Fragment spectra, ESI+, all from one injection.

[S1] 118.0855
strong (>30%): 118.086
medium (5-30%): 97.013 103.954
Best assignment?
Best ion formula, uncertain: C5H12NO2+. A better scan would help confirm this. RT = 501 s

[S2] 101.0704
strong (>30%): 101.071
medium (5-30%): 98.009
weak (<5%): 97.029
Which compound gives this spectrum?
Best ion formula, uncertain: C4H9N2O+. A better scan would help confirm this. RT = 612 s

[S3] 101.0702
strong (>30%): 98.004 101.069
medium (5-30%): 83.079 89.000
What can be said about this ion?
Best ion formula, uncertain: C4H9N2O+. A better scan would help confirm this. RT = 580 s

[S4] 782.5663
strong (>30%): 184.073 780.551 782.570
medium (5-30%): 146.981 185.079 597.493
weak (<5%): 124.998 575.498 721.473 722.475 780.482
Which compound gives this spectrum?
Best ion formula, uncertain: C44H81NO8P+. Likely class: Glycerophospholipids. RT = 542 s.
Assigned peaks: m/z 184.073 C5H15NO4P+; m/z 782.570 C44H81NO8P+ (precursor)

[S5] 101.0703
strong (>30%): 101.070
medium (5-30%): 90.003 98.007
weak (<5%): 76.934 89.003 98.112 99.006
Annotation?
Best ion formula, uncertain: C4H9N2O+. A better scan would help confirm this. RT = 611 s

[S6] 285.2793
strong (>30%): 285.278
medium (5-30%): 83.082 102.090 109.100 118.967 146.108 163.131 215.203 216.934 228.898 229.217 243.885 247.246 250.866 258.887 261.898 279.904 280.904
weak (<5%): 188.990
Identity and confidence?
Ion formula C18H37O2+; adduct and structure open. A better scan would help confirm this. RT = 538 s

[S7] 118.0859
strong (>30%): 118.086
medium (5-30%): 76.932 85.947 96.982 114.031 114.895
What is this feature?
Ion formula C5H12NO2+; adduct and structure open. RT = 535 s

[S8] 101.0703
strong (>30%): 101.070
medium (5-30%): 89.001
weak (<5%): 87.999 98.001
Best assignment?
Best ion formula, uncertain: C4H9N2O+. A better scan would help confirm this. RT = 515 s

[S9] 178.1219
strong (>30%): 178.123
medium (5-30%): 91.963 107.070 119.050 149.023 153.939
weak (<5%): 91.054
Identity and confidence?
Best ion formula, uncertain: C11H16NO+. A better scan would help confirm this. RT = 528 s

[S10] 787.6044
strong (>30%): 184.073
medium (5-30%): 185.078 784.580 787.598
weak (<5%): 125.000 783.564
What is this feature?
Ion formula C44H85NO8P+; adduct and structure open. Likely class: Glycerophospholipids. What was isolated is the M+1 isotope of that ion. RT = 552 s

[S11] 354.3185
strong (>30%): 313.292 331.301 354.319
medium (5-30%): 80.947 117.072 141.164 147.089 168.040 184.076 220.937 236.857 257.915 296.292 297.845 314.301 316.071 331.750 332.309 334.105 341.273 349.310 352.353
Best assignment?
Formula: undetermined. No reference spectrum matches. RT = 512 s

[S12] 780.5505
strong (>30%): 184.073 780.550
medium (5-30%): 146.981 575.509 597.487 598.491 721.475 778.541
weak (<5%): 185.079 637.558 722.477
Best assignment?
Best ion formula, uncertain: C42H80NNaO8P+. Likely class: Glycerophospholipids. RT = 614 s.
Assigned peaks: m/z 146.981 C2H5NaO4P+; m/z 721.475 C39H71NaO8P+; m/z 780.550 C42H80NNaO8P+ (precursor)

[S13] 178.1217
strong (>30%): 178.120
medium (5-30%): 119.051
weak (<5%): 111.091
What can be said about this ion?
Ion formula C11H16NO+; adduct and structure open. A better scan would help confirm this. RT = 531 s

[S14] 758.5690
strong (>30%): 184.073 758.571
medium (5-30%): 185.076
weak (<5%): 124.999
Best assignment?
Tentatively the lipid PC 34:2 (C42H80NO8P, [M+H]+). RT = 605 s.
Assigned peaks: m/z 184.073 C5H15NO4P+; m/z 758.571 C42H81NO8P+ (precursor)

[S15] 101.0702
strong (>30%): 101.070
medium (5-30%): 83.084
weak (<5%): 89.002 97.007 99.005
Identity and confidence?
Best ion formula, uncertain: C4H9N2O+. A better scan would help confirm this. RT = 548 s

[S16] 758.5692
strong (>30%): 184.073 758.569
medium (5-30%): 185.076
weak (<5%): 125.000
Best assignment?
Tentatively the lipid PC 34:2 (C42H80NO8P, [M+H]+). RT = 582 s.
Assigned peaks: m/z 184.073 C5H15NO4P+; m/z 758.569 C42H81NO8P+ (precursor)

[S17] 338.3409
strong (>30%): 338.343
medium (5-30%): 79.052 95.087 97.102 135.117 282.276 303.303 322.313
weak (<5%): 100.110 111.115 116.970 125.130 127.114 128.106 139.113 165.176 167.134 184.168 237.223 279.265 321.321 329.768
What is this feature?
Tentatively the lipid FA 22:1 amide (C22H43NO, [M+H]+). RT = 558 s

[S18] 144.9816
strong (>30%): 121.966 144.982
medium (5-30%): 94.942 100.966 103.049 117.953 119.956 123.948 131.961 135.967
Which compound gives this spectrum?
Best ion formula, uncertain: C2H7ClO3P+. A better scan would help confirm this. Much of the strong signal is not assigned to this ion. RT = 552 s

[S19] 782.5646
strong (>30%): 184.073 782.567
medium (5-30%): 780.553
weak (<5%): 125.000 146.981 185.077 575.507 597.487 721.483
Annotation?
Best ion formula, uncertain: C44H81NO8P+. Likely class: Glycerophospholipids. RT = 573 s.
Assigned peaks: m/z 184.073 C5H15NO4P+; m/z 782.567 C44H81NO8P+ (precursor)

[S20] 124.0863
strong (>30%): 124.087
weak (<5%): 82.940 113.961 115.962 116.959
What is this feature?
Best ion formula, uncertain: C6H10N3+. RT = 564 s

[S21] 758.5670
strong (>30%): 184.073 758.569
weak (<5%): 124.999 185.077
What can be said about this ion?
Tentatively the lipid PC 34:2 (C42H80NO8P, [M+H]+). RT = 536 s.
Assigned peaks: m/z 124.999 C2H6O4P+; m/z 184.073 C5H15NO4P+; m/z 758.569 C42H81NO8P+ (precursor)

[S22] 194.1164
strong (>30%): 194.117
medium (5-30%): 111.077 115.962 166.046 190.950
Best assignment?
Best ion formula, uncertain: C11H16NO2+. A better scan would help confirm this. RT = 537 s

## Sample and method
Source: Mus musculus
MS platform: maXis
Preparation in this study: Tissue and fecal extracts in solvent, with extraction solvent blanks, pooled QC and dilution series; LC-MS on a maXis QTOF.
Title: CalTech murine model autism study
MassIVE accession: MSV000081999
